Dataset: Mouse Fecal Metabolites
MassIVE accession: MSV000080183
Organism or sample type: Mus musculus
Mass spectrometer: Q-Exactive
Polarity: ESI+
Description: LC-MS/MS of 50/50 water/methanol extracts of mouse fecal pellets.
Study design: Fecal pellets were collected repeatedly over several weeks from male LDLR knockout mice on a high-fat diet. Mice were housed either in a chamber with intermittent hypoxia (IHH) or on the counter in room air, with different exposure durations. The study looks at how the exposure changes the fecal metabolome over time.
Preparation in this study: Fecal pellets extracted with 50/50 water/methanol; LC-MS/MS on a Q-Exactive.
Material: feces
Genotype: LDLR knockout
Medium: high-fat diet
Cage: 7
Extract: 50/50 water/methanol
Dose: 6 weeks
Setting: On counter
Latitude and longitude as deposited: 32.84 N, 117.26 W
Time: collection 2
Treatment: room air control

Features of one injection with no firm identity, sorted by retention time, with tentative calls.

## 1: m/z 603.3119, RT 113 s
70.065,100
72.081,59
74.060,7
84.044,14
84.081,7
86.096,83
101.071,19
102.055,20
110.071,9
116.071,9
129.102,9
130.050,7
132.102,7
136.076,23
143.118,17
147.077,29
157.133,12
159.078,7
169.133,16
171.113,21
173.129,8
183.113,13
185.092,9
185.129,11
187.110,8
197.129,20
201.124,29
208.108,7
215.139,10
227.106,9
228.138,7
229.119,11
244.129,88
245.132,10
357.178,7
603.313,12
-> By mass alone: 130.050 C5H8NO3+, 116.071 C5H10NO2+, 102.055 C4H8NO2+, 101.071 C4H9N2O+, 86.096 C5H12N+, 84.081 C5H10N+, 84.044 C4H6NO+, 74.060 C3H8NO+, 72.081 C4H10N+, 70.065 C4H8N+.

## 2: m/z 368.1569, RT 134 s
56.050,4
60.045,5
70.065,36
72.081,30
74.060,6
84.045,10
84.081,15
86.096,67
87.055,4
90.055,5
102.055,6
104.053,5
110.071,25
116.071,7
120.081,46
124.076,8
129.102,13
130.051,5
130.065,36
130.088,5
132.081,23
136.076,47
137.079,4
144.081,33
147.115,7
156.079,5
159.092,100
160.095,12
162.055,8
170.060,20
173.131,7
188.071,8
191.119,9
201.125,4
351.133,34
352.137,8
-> [M+H]+ of C20H21N3O4; probably Tryptophyltyrosine, NC(Cc1c[nH]c2ccccc12)C(=O)NC(Cc1ccc(O)cc1)C(=O)O or a near isomer. Confidence 0.72.
Possible structures for C20H21N3O4 [M+H]+ (probability): Tryptophyltyrosine, NC(Cc1c[nH]c2ccccc12)C(=O)NC(Cc1ccc(O)cc1)C(=O)O 72% | something else 28%
Peak formulas, by exact mass: 351.133 C20H19N2O4+ loss of NH3 | 191.119 C11H15N2O+ | 188.071 C11H10NO2+ | 173.131 C13H17+ | 170.060 C11H8NO+ | 162.055 C9H8NO2+ | 159.092 C10H11N2+ | 144.081 C10H10N+ | 136.076 C8H10NO+ | 132.081 C9H10N+ | 130.065 C9H8N+ | 130.051 C5H8NO3+ | 129.102 C6H13N2O+ | 124.076 C7H10NO+ | 120.081 C8H10N+ | 116.071 C5H10NO2+ | 110.071 C5H8N3+ | 102.055 C4H8NO2+ | 90.055 C3H8NO2+ | 87.055 C3H7N2O+ | 86.096 C5H12N+ | 84.081 C5H10N+ | 84.045 C4H6NO+ | 74.060 C3H8NO+ | 72.081 C4H10N+ | 70.065 C4H8N+ | 60.045 C2H6NO+

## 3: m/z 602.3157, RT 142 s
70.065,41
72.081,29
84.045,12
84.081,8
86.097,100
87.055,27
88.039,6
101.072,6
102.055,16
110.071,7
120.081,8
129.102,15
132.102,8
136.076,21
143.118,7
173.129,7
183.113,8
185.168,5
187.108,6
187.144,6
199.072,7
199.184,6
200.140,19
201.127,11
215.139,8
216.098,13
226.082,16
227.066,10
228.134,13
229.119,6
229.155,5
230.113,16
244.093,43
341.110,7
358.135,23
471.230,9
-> By mass alone: 120.081 C8H10N+, 102.055 C4H8NO2+, 101.072 C4H9N2O+, 88.039 C3H6NO2+, 87.055 C3H7N2O+, 86.097 C5H12N+, 84.081 C5H10N+, 84.045 C4H6NO+, 72.081 C4H10N+, 70.065 C4H8N+.

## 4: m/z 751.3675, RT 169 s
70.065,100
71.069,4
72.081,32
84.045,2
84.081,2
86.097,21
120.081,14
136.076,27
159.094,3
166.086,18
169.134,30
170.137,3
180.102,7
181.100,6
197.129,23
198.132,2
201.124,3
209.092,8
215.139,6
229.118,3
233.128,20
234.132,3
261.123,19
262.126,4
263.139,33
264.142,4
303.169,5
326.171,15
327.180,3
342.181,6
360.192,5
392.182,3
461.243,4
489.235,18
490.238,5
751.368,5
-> [M+H]+ of C38H50N6O10; a weak lead is CC(C)C(NC(=O)C1CCCN1C(=O)C(N)Cc1ccc(O)cc1)C(=O)NC(CCC(=O)O)C(=O)N1CCCC1C(=O)NC(Cc1ccccc1)C(=O)O or something close to it. Confidence 0.62.
Possible structures for C38H50N6O10 [M+H]+ (probability): CC(C)C(NC(=O)C1CCCN1C(=O)C(N)Cc1ccc(O)cc1)C(=O)NC(CCC(=O)O)C(=O)N1CCCC1C(=O)NC(Cc1ccccc1)C(=O)O 62% | something else 38%
Peak formulas, by exact mass: 751.368 C38H51N6O10+ precursor | 360.192 C19H26N3O4+ | 342.181 C19H24N3O3+ | 326.171 C15H24N3O5+ | 303.169 C17H23N2O3+ | 263.139 C14H19N2O3+ | 261.123 C14H17N2O3+ | 233.128 C13H17N2O2+ | 215.139 C10H19N2O3+ | 209.092 C10H13N2O3+ | 197.129 C10H17N2O2+ | 181.100 C14H13+ | 180.102 C10H14NO2+ | 169.134 C9H17N2O+ | 166.086 C9H12NO2+ | 136.076 C8H10NO+ | 120.081 C8H10N+ | 86.097 C5H12N+ | 72.081 C4H10N+ | 70.065 C4H8N+

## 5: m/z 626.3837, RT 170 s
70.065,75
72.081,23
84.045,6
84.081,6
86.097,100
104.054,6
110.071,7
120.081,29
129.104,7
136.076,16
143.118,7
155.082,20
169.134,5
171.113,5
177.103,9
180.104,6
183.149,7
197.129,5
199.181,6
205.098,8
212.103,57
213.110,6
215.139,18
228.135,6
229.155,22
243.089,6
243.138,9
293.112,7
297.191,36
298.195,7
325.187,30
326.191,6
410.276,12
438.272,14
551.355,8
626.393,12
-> [M+H]+ of C29H51N7O8; a weak lead is CCC(C)C(NC(=O)CNC(=O)C(CC(C)C)NC(=O)C1CCCN1)C(=O)NC(C(=O)NCC(=O)NCC(=O)O)C(C)CC or something close to it. Confidence 0.51.
Peak formulas, by exact mass: 626.393 C29H52N7O8+ precursor | 551.355 C27H47N6O6+ loss of C2H5NO2 | 438.272 C21H36N5O5+ | 293.112 C14H17N2O5+ | 243.138 C16H19O2+ | 243.089 C12H11N4O2+ | 229.155 C11H21N2O3+ | 228.135 C10H18N3O3+ | 215.139 C10H19N2O3+ | 212.103 C9H14N3O3+ | 205.098 C11H13N2O2+ | 199.181 C11H23N2O+ | 197.129 C10H17N2O2+ | 183.149 C10H19N2O+ | 177.103 C10H13N2O+ | 171.113 C8H15N2O2+ | 169.134 C9H17N2O+ | 155.082 C7H11N2O2+ | 143.118 C7H15N2O+ | 136.076 C8H10NO+ | 120.081 C8H10N+ | 110.071 C5H8N3+ | 86.097 C5H12N+ | 84.081 C5H10N+ | 84.045 C4H6NO+ | 72.081 C4H10N+ | 70.065 C4H8N+

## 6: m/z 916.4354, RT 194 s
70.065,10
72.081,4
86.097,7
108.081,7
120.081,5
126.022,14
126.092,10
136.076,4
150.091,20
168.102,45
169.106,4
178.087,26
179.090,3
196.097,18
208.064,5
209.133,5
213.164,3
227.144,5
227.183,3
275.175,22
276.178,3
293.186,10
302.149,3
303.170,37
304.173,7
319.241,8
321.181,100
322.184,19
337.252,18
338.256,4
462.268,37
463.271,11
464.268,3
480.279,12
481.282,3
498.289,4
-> By mass alone: 120.081 C8H10N+, 108.081 C7H10N+, 86.097 C5H12N+, 70.065 C4H8N+.

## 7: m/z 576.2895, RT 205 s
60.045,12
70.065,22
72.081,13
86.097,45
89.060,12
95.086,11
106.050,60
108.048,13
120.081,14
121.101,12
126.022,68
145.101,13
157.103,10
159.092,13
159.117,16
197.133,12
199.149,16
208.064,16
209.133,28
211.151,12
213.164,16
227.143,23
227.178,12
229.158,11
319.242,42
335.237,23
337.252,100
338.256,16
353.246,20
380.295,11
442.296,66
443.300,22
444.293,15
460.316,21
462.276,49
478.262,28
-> By mass alone: 159.117 C12H15+, 145.101 C11H13+, 121.101 C9H13+, 120.081 C8H10N+, 106.050 C3H8NO3+, 95.086 C7H11+, 89.060 C4H9O2+, 86.097 C5H12N+, 72.081 C4H10N+, 70.065 C4H8N+, 60.045 C2H6NO+. Formula candidates: C27H47NO10P+, score 0.09.

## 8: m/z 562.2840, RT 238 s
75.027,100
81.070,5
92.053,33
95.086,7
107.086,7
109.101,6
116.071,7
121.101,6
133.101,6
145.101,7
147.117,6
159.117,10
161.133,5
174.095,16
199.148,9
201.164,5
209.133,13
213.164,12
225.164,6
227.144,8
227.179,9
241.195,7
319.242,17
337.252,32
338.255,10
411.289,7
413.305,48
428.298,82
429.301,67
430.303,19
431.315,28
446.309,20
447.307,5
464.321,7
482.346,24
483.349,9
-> C27H48NO7S2+; most likely C27H47NO7S2 as [M+H]+. No structure assigned. Confidence 0.73.
Possible structures for C27H47NO7S2 [M+H]+ (probability): CSCCNC(=O)CCC(C)C1CCC2C3C(O)CC4CC(OS(=O)(=O)O)CCC4(C)C3CC(O)C12C (in silico) 12% | CSCCNC(=O)CCC(C)C1CCC2C3C(OS(=O)(=O)O)CC4CC(O)CCC4(C)C3CC(O)C12C (in silico) 4% | something else 84%
Peak formulas, by exact mass: 482.346 C27H48NO6+ loss of OS2 | 464.321 C27H46NO3S+ loss of H2O4S | 429.301 C24H45O4S+ | 337.252 C24H33O+ | 319.242 C24H31+ | 241.195 C18H25+ | 227.179 C17H23+ | 227.144 C16H19O+ | 225.164 C17H21+ | 213.164 C16H21+ | 209.133 C16H17+ | 201.164 C15H21+ | 199.148 C15H19+ | 174.095 C8H16NOS+ | 161.133 C12H17+ | 159.117 C12H15+ | 147.117 C11H15+ | 145.101 C11H13+ | 133.101 C10H13+ | 121.101 C9H13+ | 116.071 C5H10NO2+ | 109.101 C8H13+ | 107.086 C8H11+ | 95.086 C7H11+ | 92.053 C3H10NS+ | 81.070 C6H9+ | 75.027 C3H7S+

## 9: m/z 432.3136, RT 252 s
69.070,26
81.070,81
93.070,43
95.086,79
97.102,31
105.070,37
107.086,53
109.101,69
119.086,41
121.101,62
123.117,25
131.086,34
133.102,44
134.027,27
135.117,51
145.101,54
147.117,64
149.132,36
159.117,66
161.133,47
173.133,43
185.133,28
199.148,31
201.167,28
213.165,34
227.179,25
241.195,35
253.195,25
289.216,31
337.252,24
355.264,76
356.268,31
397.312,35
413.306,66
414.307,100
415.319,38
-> Ion formula probably C26H42NO4+. Another ion of the same compound would help confirm this. Confidence 0.80.
Peak formulas, by exact mass: 355.264 C24H35O2+ loss of C2H7NO2 | 337.252 C24H33O+ loss of C2H9NO3 | 289.216 C19H29O2+ | 253.195 C19H25+ | 241.195 C18H25+ | 227.179 C17H23+ | 213.165 C16H21+ | 199.148 C15H19+ | 185.133 C14H17+ | 173.133 C13H17+ | 161.133 C12H17+ | 159.117 C12H15+ | 149.132 C11H17+ | 147.117 C11H15+ | 145.101 C11H13+ | 135.117 C10H15+ | 133.102 C10H13+ | 131.086 C10H11+ | 123.117 C9H15+ | 121.101 C9H13+ | 119.086 C9H11+ | 109.101 C8H13+ | 107.086 C8H11+ | 105.070 C8H9+ | 97.102 C7H13+ | 95.086 C7H11+ | 93.070 C7H9+ | 81.070 C6H9+ | 69.070 C5H9+

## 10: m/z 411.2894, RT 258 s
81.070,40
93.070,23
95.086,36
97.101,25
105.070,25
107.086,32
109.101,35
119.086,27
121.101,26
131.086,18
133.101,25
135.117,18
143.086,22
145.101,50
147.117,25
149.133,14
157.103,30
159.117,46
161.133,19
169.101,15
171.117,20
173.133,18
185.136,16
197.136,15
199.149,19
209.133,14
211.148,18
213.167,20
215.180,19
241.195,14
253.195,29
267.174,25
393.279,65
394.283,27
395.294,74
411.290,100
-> Ion formula C27H39O3+; adduct and structure open. Confidence 1.00.
Peak formulas, by exact mass: 411.290 C27H39O3+ precursor | 393.279 C27H37O2+ loss of H2O | 267.174 C19H23O+ | 253.195 C19H25+ | 241.195 C18H25+ | 215.180 C16H23+ | 211.148 C16H19+ | 209.133 C16H17+ | 199.149 C15H19+ | 173.133 C13H17+ | 171.117 C13H15+ | 169.101 C13H13+ | 161.133 C12H17+ | 159.117 C12H15+ | 149.133 C11H17+ | 147.117 C11H15+ | 145.101 C11H13+ | 143.086 C11H11+ | 135.117 C10H15+ | 133.101 C10H13+ | 131.086 C10H11+ | 121.101 C9H13+ | 119.086 C9H11+ | 109.101 C8H13+ | 107.086 C8H11+ | 105.070 C8H9+ | 97.101 C7H13+ | 95.086 C7H11+ | 93.070 C7H9+ | 81.070 C6H9+

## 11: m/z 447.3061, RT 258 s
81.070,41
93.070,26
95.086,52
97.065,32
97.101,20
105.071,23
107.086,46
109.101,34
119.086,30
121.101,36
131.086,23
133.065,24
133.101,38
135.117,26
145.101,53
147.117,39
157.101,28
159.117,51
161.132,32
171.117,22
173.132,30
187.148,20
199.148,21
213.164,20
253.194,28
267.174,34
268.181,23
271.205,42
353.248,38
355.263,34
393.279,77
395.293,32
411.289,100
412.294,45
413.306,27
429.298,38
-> Mass differences fit H2O to 429.298. By mass alone: 173.132 C13H17+, 171.117 C13H15+, 161.132 C12H17+, 159.117 C12H15+, 157.101 C12H13+, 147.117 C11H15+, 145.101 C11H13+, 135.117 C10H15+, 133.101 C10H13+, 131.086 C10H11+, 121.101 C9H13+, 119.086 C9H11+, 109.101 C8H13+, 107.086 C8H11+, 105.071 C8H9+, 97.101 C7H13+, 95.086 C7H11+, 93.070 C7H9+, 81.070 C6H9+.

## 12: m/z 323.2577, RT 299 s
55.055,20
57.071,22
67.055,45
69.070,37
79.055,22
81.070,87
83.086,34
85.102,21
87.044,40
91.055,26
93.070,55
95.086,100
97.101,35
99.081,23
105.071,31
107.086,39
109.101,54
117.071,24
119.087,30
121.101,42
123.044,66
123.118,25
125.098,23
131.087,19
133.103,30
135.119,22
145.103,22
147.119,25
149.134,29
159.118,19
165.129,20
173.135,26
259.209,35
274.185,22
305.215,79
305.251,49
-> C20H35O3+; most likely C20H34O3 as [M+H]+. No structure assigned. Confidence 0.82.
Peak formulas, by exact mass: 123.044 C7H7O2+ | 121.101 C9H13+ | 119.087 C9H11+ | 117.071 C9H9+ | 109.101 C8H13+ | 107.086 C8H11+ | 105.071 C8H9+ | 99.081 C6H11O+ | 97.101 C7H13+ | 95.086 C7H11+ | 93.070 C7H9+ | 91.055 C7H7+ | 87.044 C4H7O2+ | 85.102 C6H13+ | 83.086 C6H11+ | 81.070 C6H9+ | 79.055 C6H7+ | 69.070 C5H9+ | 67.055 C5H7+ | 57.071 C4H9+ | 55.055 C4H7+

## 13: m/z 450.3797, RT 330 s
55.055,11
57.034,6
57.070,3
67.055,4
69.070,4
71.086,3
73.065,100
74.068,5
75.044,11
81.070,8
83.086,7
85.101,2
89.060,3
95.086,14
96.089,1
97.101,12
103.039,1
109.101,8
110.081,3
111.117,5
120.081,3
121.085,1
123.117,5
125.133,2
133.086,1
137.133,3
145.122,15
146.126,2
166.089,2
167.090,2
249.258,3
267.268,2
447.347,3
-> C24H52NO6+; most likely C24H48O6 as [M+NH4]+. No structure assigned. A better scan would help confirm this. Confidence 0.90.
Peak formulas, by exact mass: 145.122 C8H17O2+ | 123.117 C9H15+ | 111.117 C8H15+ | 109.101 C8H13+ | 97.101 C7H13+ | 95.086 C7H11+ | 83.086 C6H11+ | 81.070 C6H9+ | 75.044 C3H7O2+ | 73.065 C4H9O+ | 57.034 C3H5O+ | 55.055 C4H7+

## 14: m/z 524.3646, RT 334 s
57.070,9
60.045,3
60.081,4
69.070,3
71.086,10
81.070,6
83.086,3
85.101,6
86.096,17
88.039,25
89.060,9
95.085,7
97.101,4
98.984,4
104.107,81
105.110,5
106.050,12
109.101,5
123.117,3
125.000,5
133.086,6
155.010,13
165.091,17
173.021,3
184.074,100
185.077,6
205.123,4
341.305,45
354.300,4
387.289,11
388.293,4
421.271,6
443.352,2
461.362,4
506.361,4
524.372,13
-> By mass alone: 109.101 C8H13+, 106.050 C3H8NO3+, 104.107 C5H14NO+, 95.085 C7H11+, 89.060 C4H9O2+, 88.039 C3H6NO2+, 86.096 C5H12N+, 85.101 C6H13+, 81.070 C6H9+, 71.086 C5H11+, 57.070 C4H9+.

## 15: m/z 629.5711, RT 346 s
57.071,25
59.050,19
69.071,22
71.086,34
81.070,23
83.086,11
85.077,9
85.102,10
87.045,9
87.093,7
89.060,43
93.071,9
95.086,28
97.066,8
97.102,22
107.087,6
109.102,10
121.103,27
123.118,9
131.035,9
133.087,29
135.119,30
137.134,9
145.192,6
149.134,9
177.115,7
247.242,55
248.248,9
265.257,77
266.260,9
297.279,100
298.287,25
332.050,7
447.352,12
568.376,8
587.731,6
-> Ion formula probably C38H77O6+. Confidence 0.56.
Peak formulas, by exact mass: 297.279 C19H37O2+ | 247.242 C18H31+ | 149.134 C11H17+ | 123.118 C9H15+ | 109.102 C8H13+ | 107.087 C8H11+ | 97.102 C7H13+ | 97.066 C6H9O+ | 95.086 C7H11+ | 93.071 C7H9+ | 87.045 C4H7O2+ | 85.102 C6H13+ | 83.086 C6H11+ | 81.070 C6H9+ | 71.086 C5H11+ | 69.071 C5H9+ | 59.050 C3H7O+ | 57.071 C4H9+

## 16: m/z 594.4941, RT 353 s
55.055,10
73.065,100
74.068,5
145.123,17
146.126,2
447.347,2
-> Ion formula probably C32H68NO8+. Confidence 0.52.
Possible structures for C32H64O8 [M+NH4]+ (probability): 1,6,11,16,21,26,31,36-octaoxacyclotetracontane, C1CCOCCCCOCCCCOCCCCOCCCCOCCCCOCCCCOCCCCOC1 32% | something else 68%
Peak formulas, by exact mass: 145.123 C8H17O2+ | 73.065 C4H9O+ | 55.055 C4H7+

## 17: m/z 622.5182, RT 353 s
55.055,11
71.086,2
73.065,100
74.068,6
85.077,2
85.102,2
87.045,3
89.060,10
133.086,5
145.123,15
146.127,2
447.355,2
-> Formula candidates: C41H68NO3+, score 0.64. Assuming C41H68NO3+: fragment formulas: 145.123 C8H17O2+, 73.065 C4H9O+, 55.055 C4H7+.

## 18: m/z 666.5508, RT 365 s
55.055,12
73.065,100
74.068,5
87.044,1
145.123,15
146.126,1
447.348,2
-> By mass alone: 55.055 C4H7+. Formula candidates: C36H76NO9+, score 0.48; C43H72NO4+, score 0.10.
